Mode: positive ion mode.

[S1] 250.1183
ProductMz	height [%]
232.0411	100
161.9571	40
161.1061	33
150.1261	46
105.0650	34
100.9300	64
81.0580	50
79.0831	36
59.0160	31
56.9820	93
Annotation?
No formula scored well. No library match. It comes off at 2944 s.

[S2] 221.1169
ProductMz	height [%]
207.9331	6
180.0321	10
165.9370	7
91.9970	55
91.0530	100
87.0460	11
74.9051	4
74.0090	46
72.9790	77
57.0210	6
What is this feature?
Best ion formula, uncertain: C13H17O3+. A better scan would help confirm this. Some main peaks are unassigned, so the spectrum may be mixed. It comes off at 2945 s.

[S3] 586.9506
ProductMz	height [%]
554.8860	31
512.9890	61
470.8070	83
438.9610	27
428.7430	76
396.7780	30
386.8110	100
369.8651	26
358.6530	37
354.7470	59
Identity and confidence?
Likely inorganic or metal-containing ion. It comes off at 2945 s.

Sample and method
Organism or sample type: Homo sapiens
Instrument: Orbitrap Eclipse
This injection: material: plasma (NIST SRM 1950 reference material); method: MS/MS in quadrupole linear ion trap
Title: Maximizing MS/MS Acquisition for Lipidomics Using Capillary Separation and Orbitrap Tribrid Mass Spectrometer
